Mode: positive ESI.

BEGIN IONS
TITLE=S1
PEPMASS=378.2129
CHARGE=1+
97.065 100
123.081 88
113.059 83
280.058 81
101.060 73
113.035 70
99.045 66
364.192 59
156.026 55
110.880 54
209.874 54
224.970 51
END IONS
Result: Best ion formula, uncertain: C17H32NO8+. This spectrum alone may not be enough to confirm it. (p = 0.68). Observed at 592 s.
Annotated peaks: 123.081 = C8H11O+; 113.059 = C6H9O2+; 101.060 = C5H9O2+; 99.045 = C5H7O2+; 97.065 = C6H9O+
Structure candidates for C17H28O8 [M+NH4]+, most likely first: 15% C(OCC(COCC1CO1)(COCC1CO1)COCC1CO1)C1CO1; 85% other

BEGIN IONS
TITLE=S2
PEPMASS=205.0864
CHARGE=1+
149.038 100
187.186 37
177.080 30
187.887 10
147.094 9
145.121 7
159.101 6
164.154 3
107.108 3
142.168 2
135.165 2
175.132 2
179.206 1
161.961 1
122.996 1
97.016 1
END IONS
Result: Best ion formula, uncertain: C12H13O3+. This scan alone may not settle the call. Observed at 629 s.

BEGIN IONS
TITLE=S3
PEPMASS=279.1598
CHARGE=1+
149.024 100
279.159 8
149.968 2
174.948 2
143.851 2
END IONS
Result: Ion C16H23O4+, likely [M+H]+ of C16H22O4; structure open. Likely class: Benzene and substituted derivatives. (p = 0.85). Observed at 627 s.
Annotated peaks: 279.159 = C16H23O4+ (precursor); 149.024 = C8H5O3+
Structure candidates for C16H22O4 [M+H]+, most likely first: 30% Dibutyl phthalate, CCCCOC(=O)c1ccccc1C(=O)OCCCC; 6% Diisobutyl phthalate, CC(C)COC(=O)c1ccccc1C(=O)OCC(C)C; 5% Octyl hydrogen phthalate, CCCCCCCCOC(=O)c1ccccc1C(=O)O; 59% other

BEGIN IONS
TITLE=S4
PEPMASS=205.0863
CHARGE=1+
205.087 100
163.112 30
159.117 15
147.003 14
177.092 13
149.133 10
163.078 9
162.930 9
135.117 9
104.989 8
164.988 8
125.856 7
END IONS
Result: Best ion formula, uncertain: C12H13O3+. This scan alone may not settle the call. Observed at 606 s.

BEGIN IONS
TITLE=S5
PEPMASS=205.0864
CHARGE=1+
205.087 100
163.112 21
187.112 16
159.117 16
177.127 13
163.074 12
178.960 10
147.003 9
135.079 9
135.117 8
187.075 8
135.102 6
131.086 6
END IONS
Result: Best ion formula, uncertain: C12H13O3+. This scan alone may not settle the call. Observed at 628 s.

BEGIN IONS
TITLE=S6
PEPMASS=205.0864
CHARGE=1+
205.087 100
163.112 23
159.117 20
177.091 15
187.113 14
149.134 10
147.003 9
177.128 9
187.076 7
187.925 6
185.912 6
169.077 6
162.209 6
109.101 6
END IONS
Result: Best ion formula, uncertain: C12H13O3+. This scan alone may not settle the call. Observed at 617 s.

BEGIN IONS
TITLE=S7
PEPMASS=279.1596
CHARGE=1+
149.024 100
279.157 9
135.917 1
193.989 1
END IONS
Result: Ion C16H23O4+, likely [M+H]+ of C16H22O4; structure open. Likely class: Benzene and substituted derivatives. (p = 0.85). Observed at 649 s.
Annotated peaks: 279.157 = C16H23O4+ (precursor); 149.024 = C8H5O3+
Structure candidates for C16H22O4 [M+H]+, most likely first: 30% Dibutyl phthalate, CCCCOC(=O)c1ccccc1C(=O)OCCCC; 5% Diisobutyl phthalate, CC(C)COC(=O)c1ccccc1C(=O)OCC(C)C; 5% Octyl hydrogen phthalate, CCCCCCCCOC(=O)c1ccccc1C(=O)O; 60% other

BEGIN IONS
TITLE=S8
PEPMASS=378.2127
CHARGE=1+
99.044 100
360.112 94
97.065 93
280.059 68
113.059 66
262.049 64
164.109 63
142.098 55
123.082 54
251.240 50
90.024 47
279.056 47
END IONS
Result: Best ion formula, uncertain: C17H32NO8+. This spectrum alone may not be enough to confirm it. Observed at 635 s.

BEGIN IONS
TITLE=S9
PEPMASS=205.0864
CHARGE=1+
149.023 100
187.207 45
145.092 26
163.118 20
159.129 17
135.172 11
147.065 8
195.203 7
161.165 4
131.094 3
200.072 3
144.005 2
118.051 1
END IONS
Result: Best ion formula, uncertain: C12H13O3+. Some main peaks are unassigned, so the spectrum may be mixed. Observed at 596 s.

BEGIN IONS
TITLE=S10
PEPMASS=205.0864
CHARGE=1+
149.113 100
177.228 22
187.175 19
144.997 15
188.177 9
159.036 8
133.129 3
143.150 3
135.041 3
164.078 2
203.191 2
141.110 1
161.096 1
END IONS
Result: Best ion formula, uncertain: C12H13O3+. This scan alone may not settle the call. Some main peaks are unassigned, so the spectrum may be mixed. Observed at 618 s.

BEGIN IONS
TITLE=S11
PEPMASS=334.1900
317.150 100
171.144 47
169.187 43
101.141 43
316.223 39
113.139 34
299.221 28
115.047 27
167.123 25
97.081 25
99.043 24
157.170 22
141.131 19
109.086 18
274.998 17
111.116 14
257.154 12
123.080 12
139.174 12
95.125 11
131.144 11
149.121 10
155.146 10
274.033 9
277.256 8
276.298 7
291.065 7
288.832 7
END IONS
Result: Fragments with one fitting formula: 157.170 C9H21N2+, 131.144 C8H19O+, 111.116 C8H15+. Observed at 614 s.

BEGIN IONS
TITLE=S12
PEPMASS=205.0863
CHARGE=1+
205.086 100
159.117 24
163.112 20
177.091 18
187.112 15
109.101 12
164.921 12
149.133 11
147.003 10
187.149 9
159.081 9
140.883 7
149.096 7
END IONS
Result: Best ion formula, uncertain: C12H13O3+. This scan alone may not settle the call. Observed at 650 s.

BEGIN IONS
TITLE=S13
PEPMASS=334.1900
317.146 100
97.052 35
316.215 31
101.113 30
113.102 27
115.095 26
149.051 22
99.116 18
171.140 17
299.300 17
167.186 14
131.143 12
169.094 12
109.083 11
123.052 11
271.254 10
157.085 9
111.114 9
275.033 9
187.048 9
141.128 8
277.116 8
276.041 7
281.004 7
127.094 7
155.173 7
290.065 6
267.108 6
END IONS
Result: Fragments with one fitting formula: 171.140 C10H19O2+, 141.128 C9H17O+, 131.143 C8H19O+, 99.116 C7H15+. Observed at 635 s.

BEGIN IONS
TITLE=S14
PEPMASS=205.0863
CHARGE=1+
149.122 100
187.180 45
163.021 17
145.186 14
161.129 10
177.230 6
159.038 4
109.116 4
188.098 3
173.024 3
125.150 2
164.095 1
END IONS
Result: Best ion formula, uncertain: C12H13O3+. This scan alone may not settle the call. Some main peaks are unassigned, so the spectrum may be mixed. Observed at 607 s.

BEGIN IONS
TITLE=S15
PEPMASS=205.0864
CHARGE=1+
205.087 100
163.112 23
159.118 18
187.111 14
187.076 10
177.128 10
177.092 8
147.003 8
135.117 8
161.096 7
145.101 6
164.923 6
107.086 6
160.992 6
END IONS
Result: Best ion formula, uncertain: C12H13O3+. This scan alone may not settle the call. Observed at 585 s.

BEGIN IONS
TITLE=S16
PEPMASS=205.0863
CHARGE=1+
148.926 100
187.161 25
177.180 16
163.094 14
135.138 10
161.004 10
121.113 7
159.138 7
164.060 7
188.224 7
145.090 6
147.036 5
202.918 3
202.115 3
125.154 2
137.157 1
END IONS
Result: Best ion formula, uncertain: C12H13O3+. This scan alone may not settle the call. Some main peaks are unassigned, so the spectrum may be mixed. Observed at 640 s.

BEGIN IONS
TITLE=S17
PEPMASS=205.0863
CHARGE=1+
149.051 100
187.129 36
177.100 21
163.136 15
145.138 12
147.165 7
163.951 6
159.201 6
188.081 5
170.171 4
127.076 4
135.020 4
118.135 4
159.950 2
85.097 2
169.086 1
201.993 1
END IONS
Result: Best ion formula, uncertain: C12H13O3+. This scan alone may not settle the call. Some main peaks are unassigned, so the spectrum may be mixed. Observed at 650 s.

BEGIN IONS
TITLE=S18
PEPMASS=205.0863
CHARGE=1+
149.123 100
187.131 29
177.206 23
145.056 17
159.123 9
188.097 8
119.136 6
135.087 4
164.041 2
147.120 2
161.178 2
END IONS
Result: Composition C12H13O3+; not identified further. This scan alone may not settle the call. Some main peaks are unassigned, so the spectrum may be mixed. Observed at 575 s.

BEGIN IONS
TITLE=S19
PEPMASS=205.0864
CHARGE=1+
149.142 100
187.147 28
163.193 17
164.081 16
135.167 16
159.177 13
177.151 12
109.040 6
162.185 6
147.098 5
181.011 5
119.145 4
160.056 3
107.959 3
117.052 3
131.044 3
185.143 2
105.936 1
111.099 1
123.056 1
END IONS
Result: Best ion formula, uncertain: C12H13O3+. This scan alone may not settle the call. Some main peaks are unassigned, so the spectrum may be mixed. Observed at 586 s.

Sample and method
Instrument: LTQ Velos ETD
Run type: blank
Method: LC-MS/MS lipidomics, positive mode
Dataset: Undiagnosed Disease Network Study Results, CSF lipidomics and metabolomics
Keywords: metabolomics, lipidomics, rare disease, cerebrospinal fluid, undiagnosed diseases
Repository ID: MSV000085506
